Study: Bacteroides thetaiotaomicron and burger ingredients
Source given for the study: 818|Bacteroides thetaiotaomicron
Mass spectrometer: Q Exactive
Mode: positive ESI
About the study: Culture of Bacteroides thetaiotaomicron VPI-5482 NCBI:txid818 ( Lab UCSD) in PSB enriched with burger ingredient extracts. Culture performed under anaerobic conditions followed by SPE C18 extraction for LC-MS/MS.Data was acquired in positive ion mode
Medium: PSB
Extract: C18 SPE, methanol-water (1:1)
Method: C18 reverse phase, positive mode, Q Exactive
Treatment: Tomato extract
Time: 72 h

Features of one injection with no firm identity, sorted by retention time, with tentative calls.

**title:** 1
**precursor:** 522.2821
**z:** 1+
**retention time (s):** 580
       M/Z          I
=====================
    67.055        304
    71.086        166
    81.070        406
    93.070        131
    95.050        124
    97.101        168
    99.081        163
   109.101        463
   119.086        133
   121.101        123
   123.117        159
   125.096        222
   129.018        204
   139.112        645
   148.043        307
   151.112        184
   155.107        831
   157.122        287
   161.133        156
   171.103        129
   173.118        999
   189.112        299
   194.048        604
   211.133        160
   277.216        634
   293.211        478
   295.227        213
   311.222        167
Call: Small ions: 173.118 C9H17O3+, 161.133 C12H17+, 155.107 C9H15O2+, 151.112 C10H15O+, 139.112 C9H15O+, 125.096 C8H13O+, 123.117 C9H15+, 121.101 C9H13+, 119.086 C9H11+, 109.101 C8H13+, 99.081 C6H11O+, 97.101 C7H13+, 95.050 C6H7O+, 93.070 C7H9+, 81.070 C6H9+, 71.086 C5H11+, 67.055 C5H7+. Tentative formulas, best first: C26H40N3O8+, score 0.16.

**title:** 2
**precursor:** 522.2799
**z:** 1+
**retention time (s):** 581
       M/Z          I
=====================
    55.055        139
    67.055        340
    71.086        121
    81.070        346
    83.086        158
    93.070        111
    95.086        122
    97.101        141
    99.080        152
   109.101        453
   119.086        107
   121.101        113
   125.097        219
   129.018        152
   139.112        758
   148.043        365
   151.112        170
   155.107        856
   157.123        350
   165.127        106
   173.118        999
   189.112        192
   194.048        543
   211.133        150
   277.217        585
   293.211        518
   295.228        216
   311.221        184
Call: Small ions: 173.118 C9H17O3+, 165.127 C11H17O+, 157.123 C9H17O2+, 155.107 C9H15O2+, 151.112 C10H15O+, 139.112 C9H15O+, 125.097 C8H13O+, 121.101 C9H13+, 119.086 C9H11+, 109.101 C8H13+, 99.080 C6H11O+, 97.101 C7H13+, 95.086 C7H11+, 93.070 C7H9+, 83.086 C6H11+, 81.070 C6H9+, 71.086 C5H11+, 67.055 C5H7+, 55.055 C4H7+.

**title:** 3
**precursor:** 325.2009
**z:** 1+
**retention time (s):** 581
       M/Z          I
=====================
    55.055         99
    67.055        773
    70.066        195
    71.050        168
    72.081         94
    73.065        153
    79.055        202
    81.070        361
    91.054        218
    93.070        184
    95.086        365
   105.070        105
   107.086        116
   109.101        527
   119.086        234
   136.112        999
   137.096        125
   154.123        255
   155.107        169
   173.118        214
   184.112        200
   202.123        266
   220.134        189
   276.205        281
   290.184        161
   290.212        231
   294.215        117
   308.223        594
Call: Small ions: 173.118 C9H17O3+, 155.107 C9H15O2+, 154.123 C9H16NO+, 137.096 C9H13O+, 136.112 C9H14N+, 119.086 C9H11+, 109.101 C8H13+, 107.086 C8H11+, 105.070 C8H9+, 95.086 C7H11+, 93.070 C7H9+, 91.054 C7H7+, 81.070 C6H9+, 79.055 C6H7+, 73.065 C4H9O+, 72.081 C4H10N+, 71.050 C4H7O+, 70.066 C4H8N+, 67.055 C5H7+, 55.055 C4H7+.

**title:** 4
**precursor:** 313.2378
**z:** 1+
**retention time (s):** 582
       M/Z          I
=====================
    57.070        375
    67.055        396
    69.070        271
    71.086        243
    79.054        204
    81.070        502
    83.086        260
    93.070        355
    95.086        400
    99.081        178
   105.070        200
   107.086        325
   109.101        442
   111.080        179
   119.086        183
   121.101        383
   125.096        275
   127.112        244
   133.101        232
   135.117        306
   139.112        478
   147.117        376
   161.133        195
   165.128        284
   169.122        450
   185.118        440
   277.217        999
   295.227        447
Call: Mass differences fit H2O to 295.227, 2 H2O to 277.217. Small ions: 169.122 C10H17O2+, 165.128 C11H17O+, 139.112 C9H15O+, 135.117 C10H15+, 127.112 C8H15O+, 125.096 C8H13O+, 121.101 C9H13+, 109.101 C8H13+, 107.086 C8H11+, 105.070 C8H9+, 99.081 C6H11O+, 95.086 C7H11+, 93.070 C7H9+, 83.086 C6H11+, 81.070 C6H9+, 79.054 C6H7+, 71.086 C5H11+, 69.070 C5H9+, 67.055 C5H7+, 57.070 C4H9+.

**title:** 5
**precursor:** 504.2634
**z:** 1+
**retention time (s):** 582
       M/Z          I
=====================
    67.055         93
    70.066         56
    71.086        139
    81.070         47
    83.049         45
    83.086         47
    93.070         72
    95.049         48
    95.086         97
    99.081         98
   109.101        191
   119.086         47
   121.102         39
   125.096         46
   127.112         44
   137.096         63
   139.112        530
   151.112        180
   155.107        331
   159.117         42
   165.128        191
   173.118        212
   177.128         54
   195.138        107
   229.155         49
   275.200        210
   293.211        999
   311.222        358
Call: Tentative formulas, best first: C24H42NO8S+, score 0.54. Under C24H42NO8S+: main product ions: 311.222 C18H31O4+, 293.211 C18H29O3+, 275.200 C18H27O2+, 195.138 C12H19O2+, 177.128 C12H17O+, 173.118 C9H17O3+, 165.128 C11H17O+, 159.117 C12H15+, 155.107 C9H15O2+, 151.112 C10H15O+, 139.112 C9H15O+, 137.096 C9H13O+, 127.112 C8H15O+, 125.096 C8H13O+, 119.086 C9H11+, 109.101 C8H13+, 99.081 C6H11O+, 95.086 C7H11+, 95.049 C6H7O+, 93.070 C7H9+, 83.086 C6H11+, 83.049 C5H7O+, 81.070 C6H9+, 71.086 C5H11+, 67.055 C5H7+.

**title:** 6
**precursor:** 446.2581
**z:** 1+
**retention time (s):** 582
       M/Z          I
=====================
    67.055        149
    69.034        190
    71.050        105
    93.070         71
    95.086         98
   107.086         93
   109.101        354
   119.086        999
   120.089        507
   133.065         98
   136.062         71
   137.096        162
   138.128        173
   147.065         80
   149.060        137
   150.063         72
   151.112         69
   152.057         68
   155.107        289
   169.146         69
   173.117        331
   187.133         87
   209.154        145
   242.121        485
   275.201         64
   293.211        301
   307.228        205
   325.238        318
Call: Small ions: 173.117 C9H17O3+, 155.107 C9H15O2+, 151.112 C10H15O+, 147.065 C6H11O4+, 138.128 C9H16N+, 137.096 C9H13O+, 136.062 C5H6N5+, 119.086 C9H11+, 109.101 C8H13+, 107.086 C8H11+, 95.086 C7H11+, 93.070 C7H9+, 71.050 C4H7O+, 69.034 C4H5O+, 67.055 C5H7+.

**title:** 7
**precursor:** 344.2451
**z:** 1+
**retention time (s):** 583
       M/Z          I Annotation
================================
    55.055        445    C4H7+
    67.055        573    C5H7+
    69.070        307    C5H9+
    79.054        433    C6H7+
    80.050        372   C5H6N+
    81.034        176   C5H5O+
    81.070        469    C6H9+
    83.086        364   C6H11+
    91.054        189    C7H7+
    93.070        375    C7H9+
    95.086        295   C7H11+
    97.065        425   C6H9O+
    97.101        193   C7H13+
   107.086        395   C8H11+
   109.102        351   C8H13+
   117.070        210    C9H9+
   119.086        285   C9H11+
   121.101        230   C9H13+
   145.101        352  C11H13+
   155.107        152 C9H15O2+
   162.128        999 C11H16N+
   163.112        191 C11H15O+
   190.123        549
   208.134        499
   226.144        395 C12H20NO3+
   290.212        309 C18H28NO2+ loss of 3 H2O
   291.197        217 C18H27O3+ loss of 2 H2O + NH3
   308.222        633 C18H30NO3+ loss of 2 H2O
Call: Ion formula probably C18H34NO5+. A better scan would help confirm this.

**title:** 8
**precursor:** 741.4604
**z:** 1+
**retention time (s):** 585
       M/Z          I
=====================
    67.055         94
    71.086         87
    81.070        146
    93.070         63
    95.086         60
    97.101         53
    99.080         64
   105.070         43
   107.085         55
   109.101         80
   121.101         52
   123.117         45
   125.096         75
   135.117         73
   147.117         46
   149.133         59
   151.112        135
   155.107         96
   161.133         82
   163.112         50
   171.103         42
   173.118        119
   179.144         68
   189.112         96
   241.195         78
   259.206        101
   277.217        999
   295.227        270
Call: Small ions: 173.118 C9H17O3+, 163.112 C11H15O+, 161.133 C12H17+, 155.107 C9H15O2+, 151.112 C10H15O+, 149.133 C11H17+, 135.117 C10H15+, 125.096 C8H13O+, 121.101 C9H13+, 109.101 C8H13+, 107.085 C8H11+, 99.080 C6H11O+, 97.101 C7H13+, 95.086 C7H11+, 93.070 C7H9+, 81.070 C6H9+, 71.086 C5H11+, 67.055 C5H7+. Tentative formulas, best first: C43H65O10+, score 0.10.

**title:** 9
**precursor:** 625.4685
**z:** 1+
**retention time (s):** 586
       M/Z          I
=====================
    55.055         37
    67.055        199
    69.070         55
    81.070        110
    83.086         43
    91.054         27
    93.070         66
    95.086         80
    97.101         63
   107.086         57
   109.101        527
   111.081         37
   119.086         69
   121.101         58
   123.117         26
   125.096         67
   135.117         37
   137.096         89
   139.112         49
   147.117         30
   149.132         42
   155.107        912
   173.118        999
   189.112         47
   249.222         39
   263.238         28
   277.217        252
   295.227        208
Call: Tentative formulas, best first: C36H65O8+, score 0.86. If right, neutral C36H64O8, [M+H]+. Under C36H65O8+: main product ions: 295.227 C18H31O3+, 277.217 C18H29O2+, 189.112 C9H17O4+, 173.118 C9H17O3+, 155.107 C9H15O2+, 149.132 C11H17+, 139.112 C9H15O+, 137.096 C9H13O+, 125.096 C8H13O+, 121.101 C9H13+, 119.086 C9H11+, 109.101 C8H13+, 107.086 C8H11+, 97.101 C7H13+, 95.086 C7H11+, 93.070 C7H9+, 83.086 C6H11+, 81.070 C6H9+, 69.070 C5H9+, 67.055 C5H7+.

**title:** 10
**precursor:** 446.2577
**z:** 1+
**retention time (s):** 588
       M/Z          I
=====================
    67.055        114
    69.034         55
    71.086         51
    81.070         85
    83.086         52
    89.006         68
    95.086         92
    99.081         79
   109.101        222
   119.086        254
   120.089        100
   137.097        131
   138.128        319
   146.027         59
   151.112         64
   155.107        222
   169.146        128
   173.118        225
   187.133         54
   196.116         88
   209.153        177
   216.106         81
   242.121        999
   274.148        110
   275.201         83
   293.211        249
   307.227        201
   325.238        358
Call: Tentative formulas, best first: C22H40NO6S+, score 0.83. Under C22H40NO6S+: main product ions: 325.238 C19H33O4+, 307.227 C19H31O3+, 293.211 C18H29O3+, 275.201 C18H27O2+, 274.148 C13H24NO3S+, 242.121 C12H20NO2S+, 216.106 C10H18NO2S+, 209.153 C13H21O2+, 196.116 C11H18NS+, 187.133 C10H19O3+, 173.118 C9H17O3+, 155.107 C9H15O2+, 151.112 C10H15O+, 146.027 C5H8NO2S+, 138.128 C9H16N+, 137.097 C9H13O+, 119.086 C9H11+, 109.101 C8H13+, 99.081 C6H11O+, 95.086 C7H11+, 89.006 C3H5OS+, 83.086 C6H11+, 81.070 C6H9+, 71.086 C5H11+, 69.034 C4H5O+, 67.055 C5H7+.

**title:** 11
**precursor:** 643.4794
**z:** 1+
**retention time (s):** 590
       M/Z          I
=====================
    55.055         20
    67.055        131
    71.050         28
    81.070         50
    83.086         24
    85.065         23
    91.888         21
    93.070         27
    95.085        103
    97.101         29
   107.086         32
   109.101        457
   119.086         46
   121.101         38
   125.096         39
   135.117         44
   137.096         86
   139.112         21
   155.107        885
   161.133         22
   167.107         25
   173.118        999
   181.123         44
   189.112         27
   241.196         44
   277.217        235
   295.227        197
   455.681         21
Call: Tentative formulas, best first: C36H67O9+, score 0.79. If right, neutral C36H66O9, [M+H]+. Under C36H67O9+: peaks explained: 295.227 C18H31O3+, 277.217 C18H29O2+, 241.196 C18H25+, 181.123 C11H17O2+, 173.118 C9H17O3+, 155.107 C9H15O2+, 137.096 C9H13O+, 135.117 C10H15+, 119.086 C9H11+, 109.101 C8H13+, 95.085 C7H11+, 81.070 C6H9+, 67.055 C5H7+.

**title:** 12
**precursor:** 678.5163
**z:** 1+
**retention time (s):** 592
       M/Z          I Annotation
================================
    67.055         81    C5H7+
    69.070         19
    81.070         55    C6H9+
    93.070         26
    95.086         28
   109.065         22
   109.101        255   C8H13+
   112.095         17
   119.086         24
   125.097         27
   137.096         41  C9H13O+
   139.112         23
   155.107        682 C9H15O2+
   173.117        999 C9H17O3+
   185.186         20
   213.150         20
   227.963         19
   277.217        114 C18H29O2+
   277.256         17
   293.217         18
   295.227        193 C18H31O3+
   350.207         21
   648.389         22
Call: Ion formula probably C36H72NO10+.

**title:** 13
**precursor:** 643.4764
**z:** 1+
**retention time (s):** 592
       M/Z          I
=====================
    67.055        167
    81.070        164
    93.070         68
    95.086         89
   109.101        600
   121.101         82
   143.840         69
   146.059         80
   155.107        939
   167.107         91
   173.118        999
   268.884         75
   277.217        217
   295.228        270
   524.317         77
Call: Small ions: 173.118 C9H17O3+, 155.107 C9H15O2+, 121.101 C9H13+, 109.101 C8H13+, 95.086 C7H11+, 93.070 C7H9+, 81.070 C6H9+, 67.055 C5H7+. Tentative formulas, best first: C34H68NaO9+, score 0.29; C36H67O9+, score 0.08.

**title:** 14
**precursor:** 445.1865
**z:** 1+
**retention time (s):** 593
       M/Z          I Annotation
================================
    57.034         22
    61.029         14
    69.034        130   C4H5O+
    70.065         18
    81.034         29
    83.050         34
    85.029         19
    91.039         11
    91.054         16
    93.070         19
    99.044         10
   107.086         37
   111.044         35
   119.086        999   C9H11+
   129.055         46  C6H9O3+
   131.049         60   C9H7O+
   133.065        102   C9H9O+
   135.080         67  C9H11O+
   147.044         54  C9H7O2+
   147.065         63 C6H11O4+
   149.060        225  C9H9O2+
   163.039         11
   165.055         50  C9H9O3+
   293.101         14
   311.113         26
Call: Likely formula C24H28O8 ([M+H]+, ion C24H29O8+).

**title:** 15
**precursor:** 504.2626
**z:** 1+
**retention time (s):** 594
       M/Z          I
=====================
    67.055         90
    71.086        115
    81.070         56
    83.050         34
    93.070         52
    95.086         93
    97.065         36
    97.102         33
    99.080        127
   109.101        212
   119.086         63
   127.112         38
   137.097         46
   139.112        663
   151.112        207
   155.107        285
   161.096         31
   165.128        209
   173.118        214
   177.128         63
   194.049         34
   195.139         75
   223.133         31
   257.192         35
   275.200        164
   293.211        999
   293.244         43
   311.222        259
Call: Tentative formulas, best first: C24H42NO8S+, score 0.51. Under C24H42NO8S+: peaks explained: 311.222 C18H31O4+, 293.211 C18H29O3+, 275.200 C18H27O2+, 195.139 C12H19O2+, 177.128 C12H17O+, 173.118 C9H17O3+, 165.128 C11H17O+, 155.107 C9H15O2+, 151.112 C10H15O+, 139.112 C9H15O+, 137.097 C9H13O+, 119.086 C9H11+, 109.101 C8H13+, 99.080 C6H11O+, 95.086 C7H11+, 93.070 C7H9+, 81.070 C6H9+, 71.086 C5H11+, 67.055 C5H7+.

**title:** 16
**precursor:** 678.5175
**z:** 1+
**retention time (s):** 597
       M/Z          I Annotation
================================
    67.055         71    C5H7+
    71.049         11
    81.070         25
    83.085         11
    93.070         15
    95.086         27
    97.102         10
   107.086         11
   109.101        236   C8H13+
   111.081         11
   119.086         30
   121.101         10
   125.096         12
   137.096         29
   149.133         17
   155.107        673 C9H15O2+
   173.117        999 C9H17O3+
   195.138         42 C12H19O2+
   213.149         21
   277.217         41 C18H29O2+
   295.227         76 C18H31O3+
Call: Ion formula probably C36H72NO10+.

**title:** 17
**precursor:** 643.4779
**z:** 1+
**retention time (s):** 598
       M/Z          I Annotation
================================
    67.055        100    C5H7+
    69.070         33
    70.066         25
    81.070         84    C6H9+
    83.086         24
    91.886         32
    93.070         24
    95.085        119   C7H11+
   109.101        440   C8H13+
   119.086         69   C9H11+
   121.101         37
   135.117         54  C10H15+
   137.096         63  C9H13O+
   147.087         22
   149.096         49 C10H13O+
   149.132         29
   155.107        788 C9H15O2+
   167.107         31
   173.118        999 C9H17O3+
   181.122         57 C11H17O2+
   189.112         28
   241.194         35
   277.217        184 C18H29O2+
   295.226        134 C18H31O3+
   564.648         30
   625.411         28
Call: Ion formula probably C36H67O9+. Another ion of the same compound would help confirm this.

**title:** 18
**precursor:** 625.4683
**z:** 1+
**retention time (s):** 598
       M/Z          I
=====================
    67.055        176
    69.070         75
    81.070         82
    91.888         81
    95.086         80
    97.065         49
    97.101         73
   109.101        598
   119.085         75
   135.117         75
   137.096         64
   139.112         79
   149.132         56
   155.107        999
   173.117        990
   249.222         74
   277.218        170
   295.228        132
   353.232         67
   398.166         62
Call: Tentative formulas, best first: C36H65O8+, score 0.78. If right, neutral C36H64O8, [M+H]+. Under C36H65O8+: main product ions: 353.232 C20H33O5+, 295.228 C18H31O3+, 249.222 C17H29O+, 173.117 C9H17O3+, 155.107 C9H15O2+, 149.132 C11H17+, 139.112 C9H15O+, 137.096 C9H13O+, 135.117 C10H15+, 119.085 C9H11+, 109.101 C8H13+, 97.101 C7H13+, 97.065 C6H9O+, 95.086 C7H11+, 81.070 C6H9+, 69.070 C5H9+, 67.055 C5H7+.

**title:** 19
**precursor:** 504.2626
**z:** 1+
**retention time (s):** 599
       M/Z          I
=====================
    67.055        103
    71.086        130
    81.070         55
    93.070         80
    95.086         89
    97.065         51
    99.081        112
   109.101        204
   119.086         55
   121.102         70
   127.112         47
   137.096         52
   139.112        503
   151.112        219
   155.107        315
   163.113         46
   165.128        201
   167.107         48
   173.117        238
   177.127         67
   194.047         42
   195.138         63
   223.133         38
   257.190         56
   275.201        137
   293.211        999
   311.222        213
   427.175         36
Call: Tentative formulas, best first: C24H42NO8S+, score 0.82. Under C24H42NO8S+: peaks explained: 311.222 C18H31O4+, 293.211 C18H29O3+, 275.201 C18H27O2+, 257.190 C18H25O+, 195.138 C12H19O2+, 177.127 C12H17O+, 173.117 C9H17O3+, 167.107 C10H15O2+, 165.128 C11H17O+, 163.113 C11H15O+, 155.107 C9H15O2+, 151.112 C10H15O+, 139.112 C9H15O+, 137.096 C9H13O+, 127.112 C8H15O+, 121.102 C9H13+, 119.086 C9H11+, 109.101 C8H13+, 99.081 C6H11O+, 97.065 C6H9O+, 95.086 C7H11+, 93.070 C7H9+, 81.070 C6H9+, 71.086 C5H11+, 67.055 C5H7+.
